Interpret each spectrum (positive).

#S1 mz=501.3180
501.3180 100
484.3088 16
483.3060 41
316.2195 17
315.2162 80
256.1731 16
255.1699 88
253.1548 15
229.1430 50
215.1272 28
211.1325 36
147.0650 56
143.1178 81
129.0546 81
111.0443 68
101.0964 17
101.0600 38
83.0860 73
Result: By mass alone: 143.1178 C7H15N2O+, 129.0546 C6H9O3+, 111.0443 C6H7O2+, 101.0964 C6H13O+, 101.0600 C5H9O2+, 83.0860 C6H11+. Candidate ion formulas, none certain: C25H45N2O8+ (score 0.23, explains 90%). Eluted at 5.0 min.

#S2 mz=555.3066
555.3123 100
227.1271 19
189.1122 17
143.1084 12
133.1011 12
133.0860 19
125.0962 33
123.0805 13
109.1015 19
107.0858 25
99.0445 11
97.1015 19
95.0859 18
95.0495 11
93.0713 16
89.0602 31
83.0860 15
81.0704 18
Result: By mass alone: 123.0805 C8H11O+, 109.1015 C8H13+, 107.0858 C8H11+, 99.0445 C5H7O2+, 97.1015 C7H13+, 95.0859 C7H11+, 95.0495 C6H7O+, 89.0602 C4H9O2+, 83.0860 C6H11+, 81.0704 C6H9+. Candidate ion formulas, none certain: C31H43N2O7+ (score 0.42, explains 91%). Eluted at 5.0 min.

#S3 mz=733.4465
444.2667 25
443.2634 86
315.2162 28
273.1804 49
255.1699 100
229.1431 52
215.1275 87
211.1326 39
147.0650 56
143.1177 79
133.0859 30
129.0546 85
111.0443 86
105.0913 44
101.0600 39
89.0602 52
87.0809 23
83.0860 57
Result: By mass alone: 143.1177 C7H15N2O+, 129.0546 C6H9O3+, 111.0443 C6H7O2+, 105.0913 C5H13O2+, 101.0600 C5H9O2+, 89.0602 C4H9O2+, 87.0809 C5H11O+, 83.0860 C6H11+. Candidate ion formulas, none certain: C36H65N2O13+ (score 0.46, explains 100%). Eluted at 5.1 min.

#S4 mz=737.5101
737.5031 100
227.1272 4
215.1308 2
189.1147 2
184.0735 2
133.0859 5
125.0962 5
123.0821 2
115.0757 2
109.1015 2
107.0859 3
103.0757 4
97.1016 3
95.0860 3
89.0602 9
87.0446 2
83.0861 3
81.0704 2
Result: By mass alone: 115.0757 C6H11O2+, 109.1015 C8H13+, 107.0859 C8H11+, 103.0757 C5H11O2+, 97.1016 C7H13+, 95.0860 C7H11+, 89.0602 C4H9O2+, 87.0446 C4H7O2+, 83.0861 C6H11+, 81.0704 C6H9+. Eluted at 5.0 min.

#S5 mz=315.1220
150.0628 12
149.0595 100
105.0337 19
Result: Likely Diethylene glycol dibenzoate, O=C(OCCOCCOC(=O)c1ccccc1)c1ccccc1 or a close isomer (C18H18O5, [M+H]+). Eluted at 5.0 min.
Annotated peaks: 149.0595 C9H9O2+ (C9H10O3 lost); 105.0337 C7H5O+
Possible structures for C18H18O5 [M+H]+ (probability): Diethylene glycol dibenzoate, O=C(OCCOCCOC(=O)c1ccccc1)c1ccccc1 (42%); not listed (58%)

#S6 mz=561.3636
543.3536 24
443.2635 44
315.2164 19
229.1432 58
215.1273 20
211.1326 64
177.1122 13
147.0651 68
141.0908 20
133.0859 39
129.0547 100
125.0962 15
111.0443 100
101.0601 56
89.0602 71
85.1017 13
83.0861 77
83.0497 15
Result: Losses from the precursor: H2O to 543.3536. Candidate ion formulas, none certain: C29H53O10+ (score 0.72, explains 94%); C30H49N4O6+ (score 0.25, explains 92%). Top candidate: [M+H]+ of C29H52O10. Under C29H53O10+: fragment formulas: 543.3536 C29H51O9+, 443.2635 C23H39O8+, 315.2164 C17H31O5+, 229.1432 C12H21O4+, 215.1273 C11H19O4+, 211.1326 C12H19O3+, 177.1122 C8H17O4+, 147.0651 C6H11O4+, 141.0908 C8H13O2+, 129.0547 C6H9O3+, 111.0443 C6H7O2+, 101.0601 C5H9O2+, 89.0602 C4H9O2+, 85.1017 C6H13+, 83.0861 C6H11+, 83.0497 C5H7O+. Eluted at 5.1 min.

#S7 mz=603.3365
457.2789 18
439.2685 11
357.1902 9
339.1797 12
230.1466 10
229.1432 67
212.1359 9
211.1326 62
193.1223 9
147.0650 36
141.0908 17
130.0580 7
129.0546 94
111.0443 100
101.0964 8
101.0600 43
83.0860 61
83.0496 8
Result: Ion formula probably C30H51O12+. Eluted at 5.0 min.
Annotated peaks: 457.2789 C24H41O8+ (C6H10O4 lost); 439.2685 C24H39O7+ (C6H12O5 lost); 357.1902 C18H29O7+; 339.1797 C18H27O6+; 229.1432 C12H21O4+; 211.1326 C12H19O3+; 193.1223 C12H17O2+; 147.0650 C6H11O4+; 141.0908 C8H13O2+; 129.0546 C6H9O3+; 111.0443 C6H7O2+; 101.0964 C6H13O+; 101.0600 C5H9O2+; 83.0860 C6H11+; 83.0496 C5H7O+

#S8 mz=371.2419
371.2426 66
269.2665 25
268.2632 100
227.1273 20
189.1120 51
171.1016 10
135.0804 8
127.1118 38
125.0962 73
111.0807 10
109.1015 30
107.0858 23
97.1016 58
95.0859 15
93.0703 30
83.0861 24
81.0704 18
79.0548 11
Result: Ion C20H35O6+, likely [M+H]+ of C20H34O6; structure open. Eluted at 5.0 min.
Annotated peaks: 371.2426 C20H35O6+ (precursor); 227.1273 C12H19O4+ (C8H16O2 lost); 189.1120 C9H17O4+ (C11H18O2 lost); 171.1016 C9H15O3+; 135.0804 C9H11O+; 127.1118 C8H15O+; 111.0807 C7H11O+; 109.1015 C8H13+; 107.0858 C8H11+; 97.1016 C7H13+; 95.0859 C7H11+; 93.0703 C7H9+; 83.0861 C6H11+; 81.0704 C6H9+; 79.0548 C6H7+

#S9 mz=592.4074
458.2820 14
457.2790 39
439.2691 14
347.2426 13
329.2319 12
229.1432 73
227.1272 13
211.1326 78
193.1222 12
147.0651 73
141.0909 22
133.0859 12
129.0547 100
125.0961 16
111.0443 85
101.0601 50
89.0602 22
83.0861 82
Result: By mass alone: 141.0909 C8H13O2+, 129.0547 C6H9O3+, 111.0443 C6H7O2+, 101.0601 C5H9O2+, 89.0602 C4H9O2+, 83.0861 C6H11+. Candidate ion formulas, none certain: C30H58NO10+ (score 0.13, explains 85%). Eluted at 5.1 min.

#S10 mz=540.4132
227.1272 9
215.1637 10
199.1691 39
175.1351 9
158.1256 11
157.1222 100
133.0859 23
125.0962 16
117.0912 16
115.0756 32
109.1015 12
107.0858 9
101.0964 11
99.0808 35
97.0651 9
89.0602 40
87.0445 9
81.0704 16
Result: By mass alone: 157.1222 C9H17O2+, 117.0912 C6H13O2+, 115.0756 C6H11O2+, 109.1015 C8H13+, 107.0858 C8H11+, 101.0964 C6H13O+, 99.0808 C6H11O+, 97.0651 C6H9O+, 89.0602 C4H9O2+, 87.0445 C4H7O2+, 81.0704 C6H9+. Eluted at 5.1 min.

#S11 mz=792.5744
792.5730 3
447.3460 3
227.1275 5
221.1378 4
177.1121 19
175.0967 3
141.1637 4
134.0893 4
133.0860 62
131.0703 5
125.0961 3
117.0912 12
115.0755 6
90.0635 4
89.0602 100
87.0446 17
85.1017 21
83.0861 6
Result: By mass alone: 131.0703 C6H11O3+, 117.0912 C6H13O2+, 115.0755 C6H11O2+, 89.0602 C4H9O2+, 87.0446 C4H7O2+, 85.1017 C6H13+, 83.0861 C6H11+. Eluted at 5.1 min.

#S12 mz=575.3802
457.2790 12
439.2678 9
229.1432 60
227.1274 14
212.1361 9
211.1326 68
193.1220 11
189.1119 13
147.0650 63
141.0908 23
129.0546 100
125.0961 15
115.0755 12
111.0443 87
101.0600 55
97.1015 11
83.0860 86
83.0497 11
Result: By mass alone: 141.0908 C8H13O2+, 129.0546 C6H9O3+, 115.0755 C6H11O2+, 111.0443 C6H7O2+, 101.0600 C5H9O2+, 97.1015 C7H13+, 83.0860 C6H11+, 83.0497 C5H7O+. Candidate ion formulas, none certain: C30H55O10+ (score 0.28, explains 91%); C31H51N4O6+ (score 0.14, explains 91%). Eluted at 5.1 min.

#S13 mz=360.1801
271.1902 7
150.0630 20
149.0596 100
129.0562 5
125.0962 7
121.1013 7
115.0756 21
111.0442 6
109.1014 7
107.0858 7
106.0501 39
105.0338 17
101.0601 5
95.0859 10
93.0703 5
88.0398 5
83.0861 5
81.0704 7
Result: Ion formula probably C20H26NO5+. This scan alone may not settle the call. Eluted at 5.1 min.
Annotated peaks: 149.0596 C9H9O2+; 121.1013 C9H13+; 115.0756 C6H11O2+; 111.0442 C6H7O2+; 109.1014 C8H13+; 107.0858 C8H11+; 105.0338 C7H5O+; 101.0601 C5H9O2+; 95.0859 C7H11+; 93.0703 C7H9+; 83.0861 C6H11+; 81.0704 C6H9+

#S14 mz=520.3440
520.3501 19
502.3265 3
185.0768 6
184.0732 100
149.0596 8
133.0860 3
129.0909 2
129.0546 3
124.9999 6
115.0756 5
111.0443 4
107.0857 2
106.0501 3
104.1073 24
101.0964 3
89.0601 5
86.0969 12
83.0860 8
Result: By mass alone: 104.1073 C5H14NO+, 86.0969 C5H12N+, 83.0860 C6H11+. Eluted at 5.1 min.

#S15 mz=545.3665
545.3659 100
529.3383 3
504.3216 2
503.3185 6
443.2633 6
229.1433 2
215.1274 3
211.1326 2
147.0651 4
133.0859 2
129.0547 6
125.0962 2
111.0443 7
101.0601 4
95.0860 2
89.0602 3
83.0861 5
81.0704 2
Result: Ion formula probably C27H54NaO9+. This ion alone may not settle the call. Eluted at 5.1 min.
Annotated peaks: 545.3659 C27H54NaO9+ (precursor); 503.3185 C24H48NaO9+ (C3H6 lost); 443.2633 C21H40NaO8+ (C6H14O lost); 229.1433 C12H21O4+; 215.1274 C11H19O4+; 211.1326 C12H19O3+; 147.0651 C6H11O4+; 129.0547 C6H9O3+; 111.0443 C6H7O2+; 101.0601 C5H9O2+; 95.0860 C7H11+; 89.0602 C4H9O2+; 83.0861 C6H11+; 81.0704 C6H9+

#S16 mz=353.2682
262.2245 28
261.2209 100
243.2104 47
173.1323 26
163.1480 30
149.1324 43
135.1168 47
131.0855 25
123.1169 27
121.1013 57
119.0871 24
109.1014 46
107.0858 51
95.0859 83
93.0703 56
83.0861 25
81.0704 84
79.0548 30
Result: Tentatively the lipid MG 18:3 (C21H36O4, [M+H]+). Eluted at 5.1 min.
Annotated peaks: 261.2209 C18H29O+ (C3H8O3 lost); 243.2104 C18H27+ (C3H10O4 lost); 173.1323 C13H17+ (C8H20O4 lost); 163.1480 C12H19+ (C9H18O4 lost); 149.1324 C11H17+; 135.1168 C10H15+; 131.0855 C10H11+; 123.1169 C9H15+; 121.1013 C9H13+; 109.1014 C8H13+; 107.0858 C8H11+; 95.0859 C7H11+; 93.0703 C7H9+; 83.0861 C6H11+; 81.0704 C6H9+; 79.0548 C6H7+

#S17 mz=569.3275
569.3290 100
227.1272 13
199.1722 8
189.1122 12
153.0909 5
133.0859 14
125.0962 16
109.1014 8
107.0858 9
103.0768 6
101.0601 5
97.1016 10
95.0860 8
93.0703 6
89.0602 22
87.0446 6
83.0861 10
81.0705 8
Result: Ion formula probably C28H50NaO10+. The call may need more than this one scan. Eluted at 5.1 min.
Annotated peaks: 569.3290 C28H50NaO10+ (precursor); 227.1272 C12H19O4+; 189.1122 C9H17O4+; 153.0909 C9H13O2+; 109.1014 C8H13+; 107.0858 C8H11+; 101.0601 C5H9O2+; 97.1016 C7H13+; 95.0860 C7H11+; 93.0703 C7H9+; 89.0602 C4H9O2+; 87.0446 C4H7O2+; 83.0861 C6H11+; 81.0705 C6H9+

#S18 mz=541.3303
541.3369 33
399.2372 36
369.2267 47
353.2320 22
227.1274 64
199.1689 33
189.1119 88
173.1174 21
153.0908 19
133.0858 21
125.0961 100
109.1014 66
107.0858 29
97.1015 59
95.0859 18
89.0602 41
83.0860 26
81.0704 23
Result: Candidate ion formulas, none certain: C28H49N2O6S+ (score 0.64, explains 100%); C29H50O7P+ (score 0.35, explains 100%). Top candidate: [M+H]+ of C28H48N2O6S. Under C28H49N2O6S+: fragments: 399.2372 C25H35O2S+, 369.2267 C20H33O6+, 353.2320 C20H33O5+, 227.1274 C12H19O4+, 199.1689 C12H23O2+, 189.1119 C9H17O4+, 173.1174 C9H17O3+, 153.0908 C9H13O2+, 109.1014 C8H13+, 107.0858 C8H11+, 97.1015 C7H13+, 95.0859 C7H11+, 83.0860 C6H11+, 81.0704 C6H9+. Eluted at 5.0 min.

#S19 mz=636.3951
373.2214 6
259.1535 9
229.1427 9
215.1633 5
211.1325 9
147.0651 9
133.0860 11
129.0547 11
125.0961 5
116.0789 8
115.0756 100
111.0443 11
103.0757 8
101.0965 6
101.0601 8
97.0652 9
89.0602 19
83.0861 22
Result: Ion formula probably C31H58NO12+. This ion alone may not settle the call. Eluted at 5.1 min.
Annotated peaks: 373.2214 C19H33O7+; 259.1535 C13H23O5+; 229.1427 C12H21O4+; 211.1325 C12H19O3+; 147.0651 C6H11O4+; 129.0547 C6H9O3+; 115.0756 C6H11O2+; 111.0443 C6H7O2+; 103.0757 C5H11O2+; 101.0965 C6H13O+; 101.0601 C5H9O2+; 97.0652 C6H9O+; 89.0602 C4H9O2+; 83.0861 C6H11+

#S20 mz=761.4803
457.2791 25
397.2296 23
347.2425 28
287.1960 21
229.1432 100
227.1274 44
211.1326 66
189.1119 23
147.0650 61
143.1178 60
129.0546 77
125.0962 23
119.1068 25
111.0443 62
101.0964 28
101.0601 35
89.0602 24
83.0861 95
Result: Ion formula probably C38H69N2O13+. This ion alone may not settle the call. Eluted at 5.1 min.
Annotated peaks: 457.2791 C24H41O8+; 347.2425 C18H35O6+; 287.1960 C14H27N2O4+; 229.1432 C12H21O4+; 227.1274 C12H19O4+; 211.1326 C12H19O3+; 189.1119 C9H17O4+; 147.0650 C6H11O4+; 143.1178 C7H15N2O+; 129.0546 C6H9O3+; 119.1068 C6H15O2+; 111.0443 C6H7O2+; 101.0964 C6H13O+; 101.0601 C5H9O2+; 89.0602 C4H9O2+; 83.0861 C6H11+

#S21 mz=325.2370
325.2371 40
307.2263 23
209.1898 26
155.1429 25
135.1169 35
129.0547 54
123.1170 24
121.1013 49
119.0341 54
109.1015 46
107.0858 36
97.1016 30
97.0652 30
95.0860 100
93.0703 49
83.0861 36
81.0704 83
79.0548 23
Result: Tentatively the lipid MG 16:3 (C19H32O4, [M+H]+). Eluted at 5.1 min.
Annotated peaks: 325.2371 C19H33O4+ (precursor); 307.2263 C19H31O3+ (H2O lost); 209.1898 C14H25O+ (C5H8O3 lost); 155.1429 C10H19O+ (C9H14O3 lost); 135.1169 C10H15+ (C9H18O4 lost); 129.0547 C6H9O3+ (C13H24O lost); 123.1170 C9H15+; 121.1013 C9H13+; 119.0341 C4H7O4+; 109.1015 C8H13+; 107.0858 C8H11+; 97.1016 C7H13+; 97.0652 C6H9O+; 95.0860 C7H11+; 93.0703 C7H9+; 83.0861 C6H11+; 81.0704 C6H9+; 79.0548 C6H7+

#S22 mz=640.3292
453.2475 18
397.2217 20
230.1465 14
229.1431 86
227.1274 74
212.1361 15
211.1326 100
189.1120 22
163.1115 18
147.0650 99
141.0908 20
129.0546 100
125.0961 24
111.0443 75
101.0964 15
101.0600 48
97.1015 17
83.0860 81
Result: By mass alone: 141.0908 C8H13O2+, 129.0546 C6H9O3+, 111.0443 C6H7O2+, 101.0964 C6H13O+, 101.0600 C5H9O2+, 97.1015 C7H13+, 83.0860 C6H11+. Candidate ion formulas, none certain: C36H50NO7S+ (score 0.13, explains 94%). Eluted at 5.1 min.

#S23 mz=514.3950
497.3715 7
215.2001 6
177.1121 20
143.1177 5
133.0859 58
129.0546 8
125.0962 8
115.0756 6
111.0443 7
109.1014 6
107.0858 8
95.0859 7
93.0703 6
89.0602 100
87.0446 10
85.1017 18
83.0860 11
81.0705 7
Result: Tentatively CCCCCCCCCOCCOCCOCCOCCOCCOCCOCCOCCO (C25H52O9, [M+NH4]+). This scan alone may not settle the call. Eluted at 5.1 min.
Annotated peaks: 215.2001 C13H27O2+; 177.1121 C8H17O4+; 129.0546 C6H9O3+; 115.0756 C6H11O2+; 111.0443 C6H7O2+; 109.1014 C8H13+; 107.0858 C8H11+; 95.0859 C7H11+; 93.0703 C7H9+; 89.0602 C4H9O2+; 87.0446 C4H7O2+; 85.1017 C6H13+; 83.0860 C6H11+; 81.0705 C6H9+
Possible structures for C25H52O9 [M+NH4]+ (probability): CCCCCCCCCOCCOCCOCCOCCOCCOCCOCCOCCO (54%); not listed (46%)

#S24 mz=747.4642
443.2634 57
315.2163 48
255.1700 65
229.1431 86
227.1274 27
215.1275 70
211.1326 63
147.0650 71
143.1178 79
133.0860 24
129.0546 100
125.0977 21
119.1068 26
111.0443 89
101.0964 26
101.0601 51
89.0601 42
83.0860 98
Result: By mass alone: 143.1178 C7H15N2O+, 129.0546 C6H9O3+, 119.1068 C6H15O2+, 111.0443 C6H7O2+, 101.0964 C6H13O+, 101.0601 C5H9O2+, 89.0601 C4H9O2+, 83.0860 C6H11+. Candidate ion formulas, none certain: C37H67N2O13+ (score 0.08, explains 97%). Eluted at 5.1 min.

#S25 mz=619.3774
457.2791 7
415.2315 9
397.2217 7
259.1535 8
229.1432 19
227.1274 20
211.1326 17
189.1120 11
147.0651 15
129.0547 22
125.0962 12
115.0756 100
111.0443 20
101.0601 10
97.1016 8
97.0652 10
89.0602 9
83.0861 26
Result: By mass alone: 129.0547 C6H9O3+, 115.0756 C6H11O2+, 111.0443 C6H7O2+, 101.0601 C5H9O2+, 97.1016 C7H13+, 97.0652 C6H9O+, 89.0602 C4H9O2+, 83.0861 C6H11+. Eluted at 5.1 min.

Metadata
Listed for the study as a whole: Homo sapiens, environmental samples
Mass spectrometer: Orbitrap (Q-Exactive)
Study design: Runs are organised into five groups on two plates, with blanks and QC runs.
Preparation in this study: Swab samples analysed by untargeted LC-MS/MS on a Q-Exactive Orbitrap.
Sample: material: swab
Accession: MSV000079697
